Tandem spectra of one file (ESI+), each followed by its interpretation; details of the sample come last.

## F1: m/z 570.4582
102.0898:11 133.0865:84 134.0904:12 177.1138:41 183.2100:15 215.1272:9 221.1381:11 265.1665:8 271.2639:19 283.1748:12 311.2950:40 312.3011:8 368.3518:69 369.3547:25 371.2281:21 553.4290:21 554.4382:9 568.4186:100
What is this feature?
Likely formula C29H60O9 ([M+NH4]+, ion C29H64NO9+). Class: Organooxygen compounds. Confidence 0.97. Elutes at 8.9 min.
Peak assignments: m/z 183.2100 C13H27+; m/z 215.1272 C11H19O4+; m/z 221.1381 C10H21O5+; m/z 265.1665 C12H25O6+; m/z 271.2639 C17H35O2+; m/z 283.1748 C12H27O7+; m/z 311.2950 C20H39O2+; m/z 371.2281 C16H35O9+; m/z 553.4290 C29H61O9+
Possible structures for C29H60O9 [M+NH4]+ (probability): 0.24 CCCCCCCCCCCCCOCCOCCOCCOCCOCCOCCOCCOCCO; 0.07 CC(C)CCCCCCCCCCOCCOCCOCCOCCOCCOCCOCCOCCO; 0.69 none of these

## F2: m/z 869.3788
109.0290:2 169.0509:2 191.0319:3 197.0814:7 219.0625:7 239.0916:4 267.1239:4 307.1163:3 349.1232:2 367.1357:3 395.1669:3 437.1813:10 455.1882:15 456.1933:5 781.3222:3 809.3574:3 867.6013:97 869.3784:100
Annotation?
Ion formula C40H62NaO19+; adduct and structure open. Elutes at 9.6 min.

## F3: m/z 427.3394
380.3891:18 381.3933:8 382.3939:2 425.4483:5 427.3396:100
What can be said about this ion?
Ion formula C23H48NaO5+; adduct and structure open. Another ion of the same compound would help confirm this. Elutes at 9.9 min.

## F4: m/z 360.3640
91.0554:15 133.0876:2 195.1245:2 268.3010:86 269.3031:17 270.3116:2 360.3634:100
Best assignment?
[M]+ of C25H46N; probably Cetalkonium, CCCCCCCCCCCCCCCC[N+](C)(C)Cc1ccccc1 or a near isomer. Confidence 0.83. Elutes at 8.5 min.
Peak assignments: m/z 91.0554 C7H7+; m/z 268.3010 C18H38N+; m/z 360.3634 precursor
Possible structures for C25H46N [M]+ (probability): 0.83 Cetalkonium, CCCCCCCCCCCCCCCC[N+](C)(C)Cc1ccccc1; 0.17 none of these

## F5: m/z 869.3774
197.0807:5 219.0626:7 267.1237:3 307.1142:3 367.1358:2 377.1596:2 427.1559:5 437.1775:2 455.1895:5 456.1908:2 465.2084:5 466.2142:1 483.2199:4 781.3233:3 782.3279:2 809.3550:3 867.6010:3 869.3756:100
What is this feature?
Tentatively CC(=O)OCC1(OC2OC(COC(=O)C(C)C)C(OC(=O)C(C)C)C(OC(=O)C(C)C)C2OC(C)=O)OC(COC(=O)C(C)C)C(OC(=O)C(C)C)C1OC(=O)C(C)C or a related isomer (C40H62O19, [M+Na]+). Confidence 0.51. Elutes at 9.7 min.
Peak assignments: m/z 197.0807 C10H13O4+; m/z 267.1237 C14H19O5+; m/z 809.3550 C38H58NaO17+; m/z 869.3756 precursor
Possible structures for C40H62O19 [M+Na]+ (probability): 0.24 Sucrose acetate isobutyrate, CC(=O)OCC1OC(OC2(COC(C)=O)OC(COC(=O)C(C)C)C(OC(=O)C(C)C)C2OC(=O)C(C)C)C(OC(=O)C(C)C)C(OC(=O)C(C)C)C1OC(=O)C(C)C; 0.20 CC(=O)OCC1OC(OC2(COC(=O)C(C)C)OC(COC(C)=O)C(OC(=O)C(C)C)C2OC(=O)C(C)C)C(OC(=O)C(C)C)C(OC(=O)C(C)C)C1OC(=O)C(C)C; 0.08 CC(=O)OCC1(OC2OC(COC(=O)C(C)C)C(OC(=O)C(C)C)C(OC(=O)C(C)C)C2OC(C)=O)OC(COC(=O)C(C)C)C(OC(=O)C(C)C)C1OC(=O)C(C)C; 0.03 CCCC(=O)OCC1(OC2OC(COC(C)=O)C(OC(=O)CCC)C(OC(=O)CCC)C2OC(=O)CCC)OC(COC(C)=O)C(OC(=O)CCC)C1OC(=O)CCC; 0.45 none of these

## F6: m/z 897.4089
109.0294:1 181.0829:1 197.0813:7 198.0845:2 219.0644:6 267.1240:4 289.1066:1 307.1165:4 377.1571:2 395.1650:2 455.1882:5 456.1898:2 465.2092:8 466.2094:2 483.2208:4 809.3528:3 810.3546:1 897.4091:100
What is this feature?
Likely formula C42H66O19 ([M+Na]+, ion C42H66NaO19+). Class: Organooxygen compounds. Confidence 0.88. Elutes at 10.1 min.
Peak assignments: m/z 109.0294 C6H5O2+; m/z 181.0829 C8H14NaO3+; m/z 197.0813 C10H13O4+; m/z 267.1240 C14H19O5+; m/z 897.4091 precursor
Possible structures for C42H66O19 [M+Na]+ (probability): 0.10 CC(=O)OC1C(OC(=O)C(C)C)C(COC(=O)C(C)C)OC1(COC(=O)C(C)C)OC1OC(COC(=O)C(C)C)C(OC(=O)C(C)C)C(OC(=O)C(C)C)C1OC(=O)C(C)C; 0.09 CC(=O)OCC1OC(OC2OC(COC(=O)C(C)C)C(OC(=O)C(C)C)C(OC(=O)C(C)C)C2OC(=O)C(C)C)C(OC(=O)C(C)C)C(OC(=O)C(C)C)C1OC(=O)C(C)C; 0.08 CC(=O)OC1C(COC(=O)C(C)C)OC(OC2OC(COC(=O)C(C)C)C(OC(=O)C(C)C)C(OC(=O)C(C)C)C2OC(=O)C(C)C)C(OC(=O)C(C)C)C1OC(=O)C(C)C; 0.73 none of these

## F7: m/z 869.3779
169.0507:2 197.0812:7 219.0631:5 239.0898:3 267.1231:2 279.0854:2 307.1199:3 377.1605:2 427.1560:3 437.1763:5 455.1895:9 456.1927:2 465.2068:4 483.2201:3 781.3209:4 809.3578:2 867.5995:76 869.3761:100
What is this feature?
Ion formula C40H62NaO19+; adduct and structure open. Elutes at 9.6 min.

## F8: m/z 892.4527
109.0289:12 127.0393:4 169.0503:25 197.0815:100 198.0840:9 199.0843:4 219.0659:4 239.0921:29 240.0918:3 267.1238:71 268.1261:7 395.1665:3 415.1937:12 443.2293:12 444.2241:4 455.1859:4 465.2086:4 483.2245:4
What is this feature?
Likely formula C42H66O19 ([M+NH4]+, ion C42H70NO19+). Class: Organooxygen compounds. Confidence 0.86. Elutes at 10.2 min.
Peak assignments: m/z 109.0289 C6H5O2+; m/z 169.0503 C8H9O4+; m/z 197.0815 C10H13O4+; m/z 219.0659 C12H11O4+; m/z 239.0921 C12H15O5+; m/z 267.1238 C14H19O5+; m/z 443.2293 C22H35O9+; m/z 444.2241 C21H34NO9+; m/z 483.2245 C24H35O10+
Possible structures for C42H66O19 [M+NH4]+ (probability): 0.18 CC(=O)OC1C(OC(=O)C(C)C)C(COC(=O)C(C)C)OC1(COC(=O)C(C)C)OC1OC(COC(=O)C(C)C)C(OC(=O)C(C)C)C(OC(=O)C(C)C)C1OC(=O)C(C)C; 0.07 CC(=O)OCC1OC(OC2OC(COC(=O)C(C)C)C(OC(=O)C(C)C)C(OC(=O)C(C)C)C2OC(=O)C(C)C)C(OC(=O)C(C)C)C(OC(=O)C(C)C)C1OC(=O)C(C)C; 0.03 CC(=O)OC1C(COC(=O)C(C)C)OC(OC2OC(COC(=O)C(C)C)C(OC(=O)C(C)C)C(OC(=O)C(C)C)C2OC(=O)C(C)C)C(OC(=O)C(C)C)C1OC(=O)C(C)C; 0.72 none of these

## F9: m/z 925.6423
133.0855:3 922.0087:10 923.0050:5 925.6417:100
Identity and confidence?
Tentative composition C46H94NaO16+. Another ion of the same compound would help confirm this. Elutes at 10.1 min.

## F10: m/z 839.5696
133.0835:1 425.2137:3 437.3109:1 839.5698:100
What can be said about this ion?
Tentative composition C41H84NaO15+. This scan alone may not settle the call. Confidence 0.70. Elutes at 8.7 min.
Peak assignments: m/z 437.3109 C22H45O8+; m/z 839.5698 precursor
Possible structures for C41H84O15 [M+Na]+ (probability): 0.29 CCCCCCCCCCCCCOCCOCCOCCOCCOCCOCCOCCOCCOCCOCCOCCOCCOCCOCCO; 0.03 CC(C)CCCCCCCCCCOCCOCCOCCOCCOCCOCCOCCOCCOCCOCCOCCOCCOCCOCCO; 0.68 none of these

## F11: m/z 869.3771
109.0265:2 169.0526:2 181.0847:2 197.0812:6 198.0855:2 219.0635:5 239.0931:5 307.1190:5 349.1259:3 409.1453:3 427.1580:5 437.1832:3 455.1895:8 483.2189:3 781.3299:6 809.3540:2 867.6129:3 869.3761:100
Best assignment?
Tentatively CC(=O)OCC1(OC2OC(COC(=O)C(C)C)C(OC(=O)C(C)C)C(OC(=O)C(C)C)C2OC(C)=O)OC(COC(=O)C(C)C)C(OC(=O)C(C)C)C1OC(=O)C(C)C or a related isomer (C40H62O19, [M+Na]+). Confidence 0.51. Elutes at 9.8 min.
Peak assignments: m/z 197.0812 C10H13O4+; m/z 239.0931 C12H15O5+; m/z 307.1190 C16H19O6+; m/z 809.3540 C38H58NaO17+; m/z 869.3761 precursor
Possible structures for C40H62O19 [M+Na]+ (probability): 0.24 Sucrose acetate isobutyrate, CC(=O)OCC1OC(OC2(COC(C)=O)OC(COC(=O)C(C)C)C(OC(=O)C(C)C)C2OC(=O)C(C)C)C(OC(=O)C(C)C)C(OC(=O)C(C)C)C1OC(=O)C(C)C; 0.20 CC(=O)OCC1OC(OC2(COC(=O)C(C)C)OC(COC(C)=O)C(OC(=O)C(C)C)C2OC(=O)C(C)C)C(OC(=O)C(C)C)C(OC(=O)C(C)C)C1OC(=O)C(C)C; 0.08 CC(=O)OCC1(OC2OC(COC(=O)C(C)C)C(OC(=O)C(C)C)C(OC(=O)C(C)C)C2OC(C)=O)OC(COC(=O)C(C)C)C(OC(=O)C(C)C)C1OC(=O)C(C)C; 0.03 CCCC(=O)OCC1(OC2OC(COC(C)=O)C(OC(=O)CCC)C(OC(=O)CCC)C2OC(=O)CCC)OC(COC(C)=O)C(OC(=O)CCC)C1OC(=O)CCC; 0.45 none of these

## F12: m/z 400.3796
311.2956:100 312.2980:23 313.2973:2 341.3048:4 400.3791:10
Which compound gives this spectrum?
Tentatively 2-hydroxyethyl-dimethyl-(2-octadecanoyloxyethyl)azanium, CCCCCCCCCCCCCCCCCC(=O)OCC[N+](C)(C)CCO or a related isomer (C24H50NO3, [M]+). Confidence 0.59. Elutes at 8.5 min.
Peak assignments: m/z 311.2956 C20H39O2+; m/z 341.3048 C21H41O3+; m/z 400.3791 precursor
Possible structures for C24H50NO3 [M]+ (probability): 0.59 2-hydroxyethyl-dimethyl-(2-octadecanoyloxyethyl)azanium, CCCCCCCCCCCCCCCCCC(=O)OCC[N+](C)(C)CCO; 0.41 none of these

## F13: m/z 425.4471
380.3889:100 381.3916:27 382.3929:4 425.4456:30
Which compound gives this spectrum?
Tentatively N-[3-(dimethylamino)propyl]docosanamide, CCCCCCCCCCCCCCCCCCCCCC(=O)NCCCN(C)C or a related isomer (C27H56N2O, [M+H]+). Class: Fatty Acyls. Confidence 0.62. Elutes at 9.8 min.
Peak assignments: m/z 380.3889 C25H50NO+; m/z 425.4456 precursor
Possible structures for C27H56N2O [M+H]+ (probability): 0.62 N-[3-(dimethylamino)propyl]docosanamide, CCCCCCCCCCCCCCCCCCCCCC(=O)NCCCN(C)C; 0.38 none of these

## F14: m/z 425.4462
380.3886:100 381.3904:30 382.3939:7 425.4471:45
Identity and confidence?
Tentatively N-[3-(dimethylamino)propyl]docosanamide, CCCCCCCCCCCCCCCCCCCCCC(=O)NCCCN(C)C or a related isomer (C27H56N2O, [M+H]+). Class: Fatty Acyls. Confidence 0.62. Elutes at 9.8 min.
Peak assignments: m/z 380.3886 C25H50NO+; m/z 425.4471 precursor
Possible structures for C27H56N2O [M+H]+ (probability): 0.62 N-[3-(dimethylamino)propyl]docosanamide, CCCCCCCCCCCCCCCCCCCCCC(=O)NCCCN(C)C; 0.38 none of these

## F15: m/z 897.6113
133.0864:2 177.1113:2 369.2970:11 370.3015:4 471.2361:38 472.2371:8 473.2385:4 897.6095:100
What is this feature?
Likely formula C44H90O16 ([M+Na]+, ion C44H90NaO16+). Another ion of the same compound would help confirm this. Confidence 0.81. Elutes at 9.2 min.

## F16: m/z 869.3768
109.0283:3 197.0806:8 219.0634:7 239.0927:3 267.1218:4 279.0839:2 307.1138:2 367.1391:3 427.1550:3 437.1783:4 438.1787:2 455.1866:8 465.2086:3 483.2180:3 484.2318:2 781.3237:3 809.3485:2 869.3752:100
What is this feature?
Tentatively CC(=O)OCC1(OC2OC(COC(=O)C(C)C)C(OC(=O)C(C)C)C(OC(=O)C(C)C)C2OC(C)=O)OC(COC(=O)C(C)C)C(OC(=O)C(C)C)C1OC(=O)C(C)C or a related isomer (C40H62O19, [M+Na]+). Confidence 0.52. Elutes at 9.7 min.
Peak assignments: m/z 109.0283 C6H5O2+; m/z 239.0927 C12H15O5+; m/z 809.3485 C38H58NaO17+; m/z 869.3752 precursor
Possible structures for C40H62O19 [M+Na]+ (probability): 0.24 Sucrose acetate isobutyrate, CC(=O)OCC1OC(OC2(COC(C)=O)OC(COC(=O)C(C)C)C(OC(=O)C(C)C)C2OC(=O)C(C)C)C(OC(=O)C(C)C)C(OC(=O)C(C)C)C1OC(=O)C(C)C; 0.20 CC(=O)OCC1OC(OC2(COC(=O)C(C)C)OC(COC(C)=O)C(OC(=O)C(C)C)C2OC(=O)C(C)C)C(OC(=O)C(C)C)C(OC(=O)C(C)C)C1OC(=O)C(C)C; 0.08 CC(=O)OCC1(OC2OC(COC(=O)C(C)C)C(OC(=O)C(C)C)C(OC(=O)C(C)C)C2OC(C)=O)OC(COC(=O)C(C)C)C(OC(=O)C(C)C)C1OC(=O)C(C)C; 0.03 CCCC(=O)OCC1(OC2OC(COC(C)=O)C(OC(=O)CCC)C(OC(=O)CCC)C2OC(=O)CCC)OC(COC(C)=O)C(OC(=O)CCC)C1OC(=O)CCC; 0.45 none of these

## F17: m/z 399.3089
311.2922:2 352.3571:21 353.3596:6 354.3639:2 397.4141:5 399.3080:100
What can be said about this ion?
Tentative composition C21H44NaO5+. Another ion of the same compound would help confirm this. Elutes at 8.9 min.

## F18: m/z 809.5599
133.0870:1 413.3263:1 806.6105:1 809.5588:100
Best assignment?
Likely formula C40H82O14 ([M+Na]+, ion C40H82NaO14+). Another ion of the same compound would help confirm this. Confidence 0.86. Elutes at 9.2 min.

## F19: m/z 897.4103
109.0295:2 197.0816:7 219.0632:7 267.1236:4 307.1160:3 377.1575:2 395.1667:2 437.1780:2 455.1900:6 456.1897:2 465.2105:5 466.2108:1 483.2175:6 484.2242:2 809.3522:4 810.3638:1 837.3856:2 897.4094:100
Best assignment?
Likely formula C42H66O19 ([M+Na]+, ion C42H66NaO19+). Class: Organooxygen compounds. Confidence 0.88. Elutes at 10.2 min.
Peak assignments: m/z 109.0295 C6H5O2+; m/z 197.0816 C10H13O4+; m/z 267.1236 C14H19O5+; m/z 837.3856 C40H62NaO17+; m/z 897.4094 precursor
Possible structures for C42H66O19 [M+Na]+ (probability): 0.10 CC(=O)OC1C(OC(=O)C(C)C)C(COC(=O)C(C)C)OC1(COC(=O)C(C)C)OC1OC(COC(=O)C(C)C)C(OC(=O)C(C)C)C(OC(=O)C(C)C)C1OC(=O)C(C)C; 0.09 CC(=O)OCC1OC(OC2OC(COC(=O)C(C)C)C(OC(=O)C(C)C)C(OC(=O)C(C)C)C2OC(=O)C(C)C)C(OC(=O)C(C)C)C(OC(=O)C(C)C)C1OC(=O)C(C)C; 0.08 CC(=O)OC1C(COC(=O)C(C)C)OC(OC2OC(COC(=O)C(C)C)C(OC(=O)C(C)C)C(OC(=O)C(C)C)C2OC(=O)C(C)C)C(OC(=O)C(C)C)C1OC(=O)C(C)C; 0.73 none of these

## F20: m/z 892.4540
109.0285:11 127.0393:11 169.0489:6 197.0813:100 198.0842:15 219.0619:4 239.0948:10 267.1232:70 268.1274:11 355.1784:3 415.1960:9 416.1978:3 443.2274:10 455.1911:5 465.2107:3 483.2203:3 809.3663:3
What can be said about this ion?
Likely formula C42H66O19 ([M+NH4]+, ion C42H70NO19+). Class: Organooxygen compounds. Confidence 0.86. Elutes at 10.2 min.
Peak assignments: m/z 109.0285 C6H5O2+; m/z 127.0393 C6H7O3+; m/z 169.0489 C8H9O4+; m/z 197.0813 C10H13O4+; m/z 267.1232 C14H19O5+; m/z 415.1960 C20H31O9+; m/z 443.2274 C22H35O9+; m/z 455.1911 C22H31O10+
Possible structures for C42H66O19 [M+NH4]+ (probability): 0.18 CC(=O)OC1C(OC(=O)C(C)C)C(COC(=O)C(C)C)OC1(COC(=O)C(C)C)OC1OC(COC(=O)C(C)C)C(OC(=O)C(C)C)C(OC(=O)C(C)C)C1OC(=O)C(C)C; 0.07 CC(=O)OCC1OC(OC2OC(COC(=O)C(C)C)C(OC(=O)C(C)C)C(OC(=O)C(C)C)C2OC(=O)C(C)C)C(OC(=O)C(C)C)C(OC(=O)C(C)C)C1OC(=O)C(C)C; 0.03 CC(=O)OC1C(COC(=O)C(C)C)OC(OC2OC(COC(=O)C(C)C)C(OC(=O)C(C)C)C(OC(=O)C(C)C)C2OC(=O)C(C)C)C(OC(=O)C(C)C)C1OC(=O)C(C)C; 0.72 none of these

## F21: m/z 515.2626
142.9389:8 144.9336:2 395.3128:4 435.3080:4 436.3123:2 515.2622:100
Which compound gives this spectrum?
Precursor loses SO3 to 435.3080. Tentative formulas, best first: C23H48O6PS2+ (score 0.14, explains 86%). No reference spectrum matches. Elutes at 9.2 min.

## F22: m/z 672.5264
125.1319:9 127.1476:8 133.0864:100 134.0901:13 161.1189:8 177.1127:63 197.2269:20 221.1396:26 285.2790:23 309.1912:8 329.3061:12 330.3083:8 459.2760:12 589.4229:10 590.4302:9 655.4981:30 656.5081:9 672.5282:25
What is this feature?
Tentatively CCCCCCCCCCCCCCOCCOCCOCCOCCOCCOCCOCCOCCOCCOCCO or a related isomer (C34H70O11, [M+NH4]+). Class: Organooxygen compounds. Confidence 0.51. Elutes at 9.3 min.
Peak assignments: m/z 125.1319 C9H17+; m/z 127.1476 C9H19+; m/z 197.2269 C14H29+; m/z 221.1396 C10H21O5+; m/z 285.2790 C18H37O2+; m/z 309.1912 C14H29O7+; m/z 329.3061 C20H41O3+; m/z 459.2760 C20H43O11+; m/z 655.4981 C34H71O11+; m/z 672.5282 precursor
Possible structures for C34H70O11 [M+NH4]+ (probability): 0.51 CCCCCCCCCCCCCCOCCOCCOCCOCCOCCOCCOCCOCCOCCOCCO; 0.49 none of these

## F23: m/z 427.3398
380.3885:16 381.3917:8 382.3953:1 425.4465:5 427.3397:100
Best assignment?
Ion formula C23H48NaO5+; adduct and structure open. Another ion of the same compound would help confirm this. Elutes at 9.9 min.

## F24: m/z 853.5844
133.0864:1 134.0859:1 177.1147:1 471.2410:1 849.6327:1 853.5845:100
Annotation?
Ion formula C42H86NaO15+; adduct and structure open. Another ion of the same compound would help confirm this. Elutes at 9.2 min.

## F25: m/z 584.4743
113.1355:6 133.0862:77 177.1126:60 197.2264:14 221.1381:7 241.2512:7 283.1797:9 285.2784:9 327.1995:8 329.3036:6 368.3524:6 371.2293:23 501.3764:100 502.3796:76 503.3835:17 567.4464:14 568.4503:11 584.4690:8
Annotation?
Ion formula C30H66NO9+; adduct and structure open. Elutes at 9.4 min.

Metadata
Species named by the depositors: Homo sapiens
MS platform: maXis
Sample metadata: material: child mattress dust; health: asthma
Data set: Mattress Dust
